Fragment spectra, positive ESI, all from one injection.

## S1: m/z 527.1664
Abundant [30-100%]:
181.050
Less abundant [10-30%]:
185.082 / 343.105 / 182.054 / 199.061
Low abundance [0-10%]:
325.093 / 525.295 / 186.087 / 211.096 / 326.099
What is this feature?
Tentatively COc1cc(C(=O)OCC2OC(Oc3cc(OC)c(OC)c(OC)c3)C(O)C(O)C2O)cc(OC)c1O or a related isomer (C24H30O13, [M+H]+). Class: Tannins. Confidence 0.52. Retention time: 3.3 min.
Candidates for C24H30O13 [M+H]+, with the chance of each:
- COc1cc(C(=O)OCC2OC(Oc3cc(OC)c(OC)c(OC)c3)C(O)C(O)C2O)cc(OC)c1O: 0.12
- COc1cc(OC)c(OC2OC(COC(=O)c3cc(OC)c(O)c(OC)c3)C(O)C(O)C2O)c(OC)c1 (in silico): 0.04
- not listed: 0.84
Peaks:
- 181.050 C9H9O4+
- 185.082 C9H13O4+
- 199.061 C9H11O5+
- 325.093 C15H17O8+
- 343.105 C15H19O9+

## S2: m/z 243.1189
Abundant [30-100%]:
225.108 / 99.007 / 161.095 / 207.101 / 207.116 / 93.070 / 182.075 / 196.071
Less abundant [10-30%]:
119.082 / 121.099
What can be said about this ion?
Tentative composition C12H19O5+. This scan alone may not settle the call. Retention time: 3.6 min.

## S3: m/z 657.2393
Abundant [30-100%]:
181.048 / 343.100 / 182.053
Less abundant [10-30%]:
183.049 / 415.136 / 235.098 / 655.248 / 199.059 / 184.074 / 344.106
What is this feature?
Tentative composition C30H41O16+. Confidence 0.57. Retention time: 3.8 min.
Peaks:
- 181.048 C9H9O4+
- 183.049 C5H11O7+
- 199.059 C9H11O5+
- 235.098 C13H15O4+
- 415.136 C22H23O8+

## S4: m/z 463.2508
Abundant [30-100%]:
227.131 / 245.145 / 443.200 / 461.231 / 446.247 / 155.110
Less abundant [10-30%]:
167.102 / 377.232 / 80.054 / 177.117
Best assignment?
Tentative composition C22H39O10+. This scan alone may not settle the call. Much of the strong signal is not assigned to this ion. Retention time: 4.1 min.

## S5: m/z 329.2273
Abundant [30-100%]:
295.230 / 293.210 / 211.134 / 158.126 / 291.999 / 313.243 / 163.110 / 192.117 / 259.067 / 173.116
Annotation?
Tentative composition C18H33O5+. This scan alone may not settle the call. Much of the strong signal is not assigned to this ion. Retention time: 4.5 min.

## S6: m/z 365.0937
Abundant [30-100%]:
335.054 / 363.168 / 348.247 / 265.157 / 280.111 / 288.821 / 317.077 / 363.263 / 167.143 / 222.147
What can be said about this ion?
Tentative composition C19H18NaO6+. Another ion of the same compound would help confirm this. Much of the strong signal is not assigned to this ion. Retention time: 4.6 min.

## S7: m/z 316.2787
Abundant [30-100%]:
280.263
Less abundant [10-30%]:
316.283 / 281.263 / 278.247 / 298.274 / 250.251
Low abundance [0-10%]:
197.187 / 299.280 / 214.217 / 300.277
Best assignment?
Tentative composition C18H38NO3+. Confidence 0.71. Retention time: 4.8 min.
Peaks:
- 214.217 C13H28NO+
- 250.251 C17H32N+ (CH6O3 lost)
- 280.263 C18H34NO+ (2 H2O lost)
- 298.274 C18H36NO2+ (H2O lost)
- 316.283 C18H38NO3+ precursor

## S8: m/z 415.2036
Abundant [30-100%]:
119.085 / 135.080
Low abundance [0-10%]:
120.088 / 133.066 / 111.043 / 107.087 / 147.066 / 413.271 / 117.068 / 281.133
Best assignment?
Tentative composition C22H32NaO6+. This scan alone may not settle the call. Confidence 0.74. Retention time: 5.2 min.
Candidates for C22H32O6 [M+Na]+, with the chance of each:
- CC(=O)OCC(=CC(=O)O)CCC1C(C=O)=CC(O)C2C(C)(C)CCCC12C: 0.10
- not listed: 0.90
Peaks:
- 107.087 C8H11+
- 119.085 C9H11+
- 133.066 C9H9O+
- 135.080 C9H11O+
- 147.066 C6H11O4+
- 281.133 C13H22NaO5+

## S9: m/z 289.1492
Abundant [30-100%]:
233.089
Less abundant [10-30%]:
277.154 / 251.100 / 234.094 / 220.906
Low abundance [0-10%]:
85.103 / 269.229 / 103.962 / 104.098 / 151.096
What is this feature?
[M+Na]+ of C12H27O4P; best candidate, uncertain: Triisobutyl phosphate, CC(C)COP(=O)(OCC(C)C)OCC(C)C. This scan alone may not settle the call. Confidence 0.70. Retention time: 5.8 min.
Candidates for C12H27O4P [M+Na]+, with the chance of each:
- Triisobutyl phosphate, CC(C)COP(=O)(OCC(C)C)OCC(C)C: 0.70
- not listed: 0.30
Peaks:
- 85.103 C6H13+
- 233.089 C8H19NaO4P+ (C4H8 lost)

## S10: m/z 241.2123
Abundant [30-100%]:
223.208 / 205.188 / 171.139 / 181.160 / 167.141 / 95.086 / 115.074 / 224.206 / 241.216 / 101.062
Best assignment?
Tentative composition C15H29O2+. This scan alone may not settle the call. Retention time: 7.0 min.

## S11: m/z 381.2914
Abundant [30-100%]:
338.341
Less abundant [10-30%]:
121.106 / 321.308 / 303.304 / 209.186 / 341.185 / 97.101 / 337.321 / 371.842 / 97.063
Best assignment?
Tentative composition C21H42NaO4+. Another ion of the same compound would help confirm this. Retention time: 8.0 min.

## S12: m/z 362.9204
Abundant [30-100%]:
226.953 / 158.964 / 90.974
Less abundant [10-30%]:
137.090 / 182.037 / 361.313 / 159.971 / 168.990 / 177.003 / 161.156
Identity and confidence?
Likely inorganic or metal-containing ion. Confidence 0.80. Retention time: 9.0 min.

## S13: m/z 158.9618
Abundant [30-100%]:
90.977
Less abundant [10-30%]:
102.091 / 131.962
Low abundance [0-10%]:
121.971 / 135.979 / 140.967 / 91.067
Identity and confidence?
Likely inorganic or metal-containing ion. Confidence 0.80. Retention time: 9.0 min.

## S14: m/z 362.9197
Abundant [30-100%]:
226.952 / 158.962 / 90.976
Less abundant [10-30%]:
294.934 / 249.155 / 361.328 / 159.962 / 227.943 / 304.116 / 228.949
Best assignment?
Likely inorganic or metal-containing ion. Confidence 0.80. Retention time: 9.5 min.

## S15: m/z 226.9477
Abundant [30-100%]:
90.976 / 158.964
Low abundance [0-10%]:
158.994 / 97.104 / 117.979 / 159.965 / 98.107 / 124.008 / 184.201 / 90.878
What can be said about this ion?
Likely inorganic or metal-containing ion. This scan alone may not settle the call. Confidence 0.61. Retention time: 9.9 min.

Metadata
Organism: Homo sapiens
Mass spectrometer: maXis
Study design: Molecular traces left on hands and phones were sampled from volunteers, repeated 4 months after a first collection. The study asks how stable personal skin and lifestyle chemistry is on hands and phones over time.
Material: hand skin swab
Method: maXis Impact, ESI positive
Extract: ethanol-water (1:1)
Time: 4 months after first collection (Time2)
Data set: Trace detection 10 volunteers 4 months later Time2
